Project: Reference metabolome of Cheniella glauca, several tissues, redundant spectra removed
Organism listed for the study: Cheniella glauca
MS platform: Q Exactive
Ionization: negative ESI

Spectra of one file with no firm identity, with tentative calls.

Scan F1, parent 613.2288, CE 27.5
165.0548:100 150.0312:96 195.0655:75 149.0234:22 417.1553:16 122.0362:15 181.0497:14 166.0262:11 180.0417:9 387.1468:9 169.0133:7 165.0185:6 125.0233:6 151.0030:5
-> Tentative composition C32H37O12-. This spectrum alone may not be enough to confirm it. Confidence 0.67.
Assigned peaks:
  m/z 165.0185 C8H5O4-
  m/z 165.0548 C9H9O3-
  m/z 166.0262 C8H6O4-•
  m/z 169.0133 C7H5O5-
  m/z 181.0497 C9H9O4-
  m/z 195.0655 C10H11O4-
  m/z 417.1553 C22H25O8-
Ranked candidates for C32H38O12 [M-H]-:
  buddlenol C, COc1cc(C(O)C(CO)Oc2c(OC)cc(C3OCC4C(c5cc(OC)c(O)c(OC)c5)OCC34)cc2OC)ccc1O 0.24
  other 0.76

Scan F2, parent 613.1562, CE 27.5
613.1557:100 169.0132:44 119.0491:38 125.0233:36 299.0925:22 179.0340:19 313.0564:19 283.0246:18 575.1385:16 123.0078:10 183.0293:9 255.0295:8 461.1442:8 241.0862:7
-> Composition C30H29O14-; not identified further.

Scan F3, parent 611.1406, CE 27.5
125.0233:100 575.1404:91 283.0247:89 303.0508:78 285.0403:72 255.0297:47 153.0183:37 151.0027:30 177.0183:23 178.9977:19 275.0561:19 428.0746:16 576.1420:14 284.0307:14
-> Ion C30H27O14-, likely [M-H]- of C30H28O14; structure open. Class: Flavonoids. Confidence 0.96.
Assigned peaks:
  m/z 275.0561 C14H11O6-
  m/z 285.0403 C15H9O6-
  m/z 303.0508 C15H11O7-
  m/z 428.0746 C21H16O10-•
Ranked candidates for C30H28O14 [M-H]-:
  O=C(C=Cc1ccc(O)cc1)OCC1OC(Oc2cc(O)c3c(c2)OC(c2ccc(O)c(O)c2)C(O)C3=O)C(O)C(O)C1O (in silico) 0.13
  other 0.87

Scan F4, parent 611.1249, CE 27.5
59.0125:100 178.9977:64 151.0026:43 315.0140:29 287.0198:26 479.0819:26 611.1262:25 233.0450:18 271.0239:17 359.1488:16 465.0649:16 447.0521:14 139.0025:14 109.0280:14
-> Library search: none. No confident formula. Neutral losses: C5H8O4 to 479.0819, C12H20O10 to 287.0198.

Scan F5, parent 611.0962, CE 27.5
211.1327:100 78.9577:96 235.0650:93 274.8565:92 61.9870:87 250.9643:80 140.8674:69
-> Tentative composition C26H21Cl2N8O6-.

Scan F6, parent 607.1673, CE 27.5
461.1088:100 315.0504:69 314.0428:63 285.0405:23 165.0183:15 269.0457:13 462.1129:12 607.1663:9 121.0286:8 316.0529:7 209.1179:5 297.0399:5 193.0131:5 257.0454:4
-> [M-H]- of C28H32O15; a weak lead is COc1ccc(-c2oc3cc(OC4OC(C)C(O)C(O)C4O)cc(O)c3c(=O)c2OC2OC(C)C(O)C(O)C2O)cc1O or something close to it. Class: Flavonoids. Confidence 0.51.
Assigned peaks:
  m/z 121.0286 C7H5O2-
  m/z 209.1179 C12H17O3-
  m/z 257.0454 C14H9O5-
  m/z 269.0457 C15H9O5-
  m/z 285.0405 C15H9O6-
  m/z 297.0399 C16H9O6-
  m/z 314.0428 C16H10O7-•
  m/z 315.0504 C16H11O7-
  m/z 461.1088 C22H21O11-
  m/z 607.1663 C28H31O15- (precursor)

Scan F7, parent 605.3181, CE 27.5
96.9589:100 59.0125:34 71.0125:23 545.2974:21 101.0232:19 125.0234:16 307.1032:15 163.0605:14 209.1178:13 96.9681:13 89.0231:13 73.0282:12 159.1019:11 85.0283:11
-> Tentative composition C29H49O13-.

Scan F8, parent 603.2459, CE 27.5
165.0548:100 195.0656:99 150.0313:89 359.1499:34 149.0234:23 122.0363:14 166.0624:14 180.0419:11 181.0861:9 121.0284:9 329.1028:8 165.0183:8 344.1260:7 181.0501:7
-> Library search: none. No confident formula. Low-mass fragments fit 150.0313 C6H4N3O2-, 122.0363 C5H4N3O-.

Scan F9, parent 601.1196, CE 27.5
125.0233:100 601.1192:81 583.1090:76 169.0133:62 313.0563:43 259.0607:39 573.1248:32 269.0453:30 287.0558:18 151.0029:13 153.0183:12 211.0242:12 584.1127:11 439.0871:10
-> Ion C28H25O15-, likely [M-H]- of C28H26O15; structure open. Confidence 0.99.
Assigned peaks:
  m/z 169.0133 C7H5O5-
  m/z 211.0242 C9H7O6-
  m/z 259.0607 C14H11O5-
  m/z 269.0453 C15H9O5-
  m/z 287.0558 C15H11O6-
  m/z 313.0563 C13H13O9-
  m/z 439.0871 C19H19O12-
  m/z 573.1248 C27H25O14- (CO lost)
  m/z 583.1090 C28H23O14- (H2O lost)
  m/z 601.1192 C28H25O15- (precursor)

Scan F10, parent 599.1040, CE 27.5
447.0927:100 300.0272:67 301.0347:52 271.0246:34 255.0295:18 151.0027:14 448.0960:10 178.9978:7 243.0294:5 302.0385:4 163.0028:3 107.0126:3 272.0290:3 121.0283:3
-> Ion C28H23O15-, likely [M-H]- of C28H24O15; structure open. Class: Flavonoids. Confidence 0.99.
Assigned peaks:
  m/z 243.0294 C13H7O5-
  m/z 300.0272 C15H8O7-•
  m/z 301.0347 C15H9O7-
  m/z 447.0927 C21H19O11-
Ranked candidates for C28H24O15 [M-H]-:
  CC1OC(Oc2c(-c3ccc(O)c(O)c3)oc3cc(O)cc(OC(=O)c4cc(O)c(O)c(O)c4)c3c2=O)C(O)C(O)C1O 0.16
  other 0.84

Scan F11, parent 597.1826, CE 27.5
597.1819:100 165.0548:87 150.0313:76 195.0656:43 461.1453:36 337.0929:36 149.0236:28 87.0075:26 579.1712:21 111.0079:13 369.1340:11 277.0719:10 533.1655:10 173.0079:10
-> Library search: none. No confident formula. Neutral losses: H2O to 579.1712. Low-mass fragments fit 150.0313 C6H4N3O2-.

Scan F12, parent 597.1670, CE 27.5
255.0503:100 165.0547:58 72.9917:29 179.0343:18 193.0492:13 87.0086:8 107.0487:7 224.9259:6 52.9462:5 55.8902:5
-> Tentative composition C23H33O18-. Confidence 0.75.
Assigned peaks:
  m/z 87.0086 C3H3O3-
  m/z 179.0343 C9H7O4-
  m/z 255.0503 C11H11O7-

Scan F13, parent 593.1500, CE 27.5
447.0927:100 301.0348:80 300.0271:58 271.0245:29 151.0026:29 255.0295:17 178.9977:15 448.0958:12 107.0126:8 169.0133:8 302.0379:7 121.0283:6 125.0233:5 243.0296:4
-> [M-H]- of C27H30O15; a weak lead is CC1OC(Oc2ccc(-c3oc4cc(O)cc(O)c4c(=O)c3OC3OC(C)C(O)C(O)C3O)cc2O)C(O)C(O)C1O or something close to it. Class: Flavonoids. Confidence 0.52.
Assigned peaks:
  m/z 169.0133 C7H5O5-
  m/z 243.0296 C13H7O5-
  m/z 300.0271 C15H8O7-•
  m/z 301.0348 C15H9O7-
  m/z 447.0927 C21H19O11-

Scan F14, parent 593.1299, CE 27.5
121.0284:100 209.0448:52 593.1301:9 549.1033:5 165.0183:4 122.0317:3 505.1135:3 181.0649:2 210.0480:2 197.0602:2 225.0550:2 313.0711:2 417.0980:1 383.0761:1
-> Ion C30H25O13-, likely [M-H]- of C30H26O13; structure open.

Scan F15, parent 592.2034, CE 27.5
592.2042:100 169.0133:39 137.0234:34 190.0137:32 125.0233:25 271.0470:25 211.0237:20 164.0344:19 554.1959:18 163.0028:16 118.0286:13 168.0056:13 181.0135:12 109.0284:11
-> Tentative composition C28H34NO13-. Confidence 0.59.
Assigned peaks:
  m/z 164.0344 C8H6NO3-
  m/z 168.0056 C7H4O5-•
  m/z 169.0133 C7H5O5-
  m/z 181.0135 C8H5O5-
  m/z 592.2042 C28H34NO13- (precursor)

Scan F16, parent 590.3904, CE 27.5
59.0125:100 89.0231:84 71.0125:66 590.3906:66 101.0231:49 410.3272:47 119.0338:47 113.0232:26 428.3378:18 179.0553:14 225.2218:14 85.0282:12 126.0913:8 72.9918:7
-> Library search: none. No confident formula. Neutral losses: C6H10O5 to 428.3378, C6H12O6 to 410.3272.

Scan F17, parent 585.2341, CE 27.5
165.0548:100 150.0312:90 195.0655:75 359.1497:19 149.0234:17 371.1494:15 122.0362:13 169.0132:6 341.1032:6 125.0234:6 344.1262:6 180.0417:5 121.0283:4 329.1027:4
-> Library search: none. No confident formula. Low-mass fragments fit 150.0312 C6H4N3O2-, 122.0362 C5H4N3O-.

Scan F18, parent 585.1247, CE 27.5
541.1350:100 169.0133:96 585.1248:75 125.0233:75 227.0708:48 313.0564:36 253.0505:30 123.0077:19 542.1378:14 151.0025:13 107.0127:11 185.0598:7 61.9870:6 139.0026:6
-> [M-H]- of C28H26O14; a weak lead is O=C(O)Oc1cc(O)cc(C=Cc2ccc(OC3OC(COC(=O)c4cc(O)c(O)c(O)c4)C(O)C(O)C3O)cc2)c1 or something close to it. Confidence 0.52.
Assigned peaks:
  m/z 169.0133 C7H5O5-
  m/z 227.0708 C14H11O3-
  m/z 253.0505 C15H9O4-
  m/z 313.0564 C13H13O9-
  m/z 541.1350 C27H25O12- (CO2 lost)
  m/z 585.1248 C28H25O14- (precursor)

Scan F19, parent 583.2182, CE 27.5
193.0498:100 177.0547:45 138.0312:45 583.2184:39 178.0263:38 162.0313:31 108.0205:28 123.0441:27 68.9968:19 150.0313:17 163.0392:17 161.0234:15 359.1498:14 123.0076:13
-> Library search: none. No confident formula. Low-mass fragments fit 150.0313 C6H4N3O2-, 138.0312 C5H4N3O2-, 108.0205 C4H2N3O-.

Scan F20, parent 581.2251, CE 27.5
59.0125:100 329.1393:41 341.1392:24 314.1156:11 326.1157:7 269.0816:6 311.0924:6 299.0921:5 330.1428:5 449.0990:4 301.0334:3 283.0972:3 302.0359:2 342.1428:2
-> Tentative composition C28H37O13-.

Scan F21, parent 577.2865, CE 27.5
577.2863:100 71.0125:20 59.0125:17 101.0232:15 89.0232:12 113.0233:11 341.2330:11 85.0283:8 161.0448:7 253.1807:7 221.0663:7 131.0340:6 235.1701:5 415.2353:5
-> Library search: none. No confident formula. Neutral losses: C6H10O5 to 415.2353, C12H20O10 to 253.1807.

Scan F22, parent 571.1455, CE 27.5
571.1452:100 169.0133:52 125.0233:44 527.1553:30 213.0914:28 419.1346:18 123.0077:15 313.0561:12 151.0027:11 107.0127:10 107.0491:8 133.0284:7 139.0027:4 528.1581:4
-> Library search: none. No confident formula. Neutral losses: CO2 to 527.1553.

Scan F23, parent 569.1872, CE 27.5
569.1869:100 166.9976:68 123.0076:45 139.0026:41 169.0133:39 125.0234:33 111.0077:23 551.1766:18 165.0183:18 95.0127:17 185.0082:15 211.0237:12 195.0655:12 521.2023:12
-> Ion C26H33O14-, likely [M-H]- of C26H34O14; structure open.

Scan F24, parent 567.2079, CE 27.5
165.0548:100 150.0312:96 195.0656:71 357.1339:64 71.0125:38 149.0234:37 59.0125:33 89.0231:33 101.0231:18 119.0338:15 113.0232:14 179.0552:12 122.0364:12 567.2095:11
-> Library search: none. No confident formula. Low-mass fragments fit 150.0312 C6H4N3O2-, 122.0364 C5H4N3O-.

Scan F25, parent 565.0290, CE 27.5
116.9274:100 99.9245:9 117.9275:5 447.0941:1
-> Likely inorganic or metal-containing ion. Confidence 0.80.

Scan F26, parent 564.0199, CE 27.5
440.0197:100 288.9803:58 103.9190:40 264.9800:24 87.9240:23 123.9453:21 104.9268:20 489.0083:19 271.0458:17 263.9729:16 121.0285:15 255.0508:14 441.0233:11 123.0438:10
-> Likely inorganic or metal-containing ion. Confidence 0.80.

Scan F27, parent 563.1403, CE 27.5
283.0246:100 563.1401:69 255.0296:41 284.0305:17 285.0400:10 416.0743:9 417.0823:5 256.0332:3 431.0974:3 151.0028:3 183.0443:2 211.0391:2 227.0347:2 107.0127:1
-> [M-H]- of C26H28O14; a weak lead is CC1OC(Oc2c(-c3ccc(O)cc3)oc3cc(OC4OCC(O)C(O)C4O)cc(O)c3c2=O)C(O)C(O)C1O or something close to it. Class: Flavonoids. Confidence 0.52.
Assigned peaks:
  m/z 285.0400 C15H9O6-
  m/z 417.0823 C20H17O10-
  m/z 563.1401 C26H27O14- (precursor)
Ranked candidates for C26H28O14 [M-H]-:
  Kaenpferol 3-xyloside 7-rhamnoside, CC1OC(Oc2cc(O)c3c(=O)c(OC4OCC(O)C(O)C4O)c(-c4ccc(O)cc4)oc3c2)C(O)C(O)C1O 0.20
  Kaempferol 3-arabinofuranoside-7-rhamnoside, CC1OC(Oc2cc(O)c3c(=O)c(OC4OC(CO)C(O)C4O)c(-c4ccc(O)cc4)oc3c2)C(O)C(O)C1O 0.17
  kaempferol 3-O-apiofuranosyl-7-O-rhamnopyranoside, CC1OC(Oc2cc(O)c3c(=O)c(OC4OCC(O)(CO)C4O)c(-c4ccc(O)cc4)oc3c2)C(O)C(O)C1O 0.07
  CC1OC(Oc2c(-c3ccc(O)cc3)oc3cc(OC4OCC(O)C(O)C4O)cc(O)c3c2=O)C(O)C(O)C1O 0.06
  CC(O)C1OC(Oc2cc(O)c3c(=O)c(OC4OC(CO)C(O)C4O)c(-c4ccc(O)cc4)oc3c2)C(O)C1O 0.03
  other 0.47

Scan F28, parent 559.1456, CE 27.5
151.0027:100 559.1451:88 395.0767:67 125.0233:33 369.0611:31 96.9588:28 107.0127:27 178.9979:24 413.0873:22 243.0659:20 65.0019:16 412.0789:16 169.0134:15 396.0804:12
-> Ion C27H27O13-, likely [M-H]- of C27H28O13; structure open.

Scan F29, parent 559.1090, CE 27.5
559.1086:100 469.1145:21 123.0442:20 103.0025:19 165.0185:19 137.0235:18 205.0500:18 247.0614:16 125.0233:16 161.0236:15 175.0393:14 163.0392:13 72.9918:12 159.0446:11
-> Tentative composition C26H23O14-. Confidence 0.83.
Assigned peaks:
  m/z 123.0442 C7H7O2-
  m/z 137.0235 C7H5O3-
  m/z 159.0446 C10H7O2-
  m/z 161.0236 C9H5O3-
  m/z 163.0392 C9H7O3-
  m/z 165.0185 C8H5O4-
  m/z 175.0393 C10H7O3-
  m/z 205.0500 C11H9O4-
  m/z 247.0614 C13H11O5-
  m/z 469.1145 C24H21O10- (C2H2O4 lost)
  m/z 559.1086 C26H23O14- (precursor)
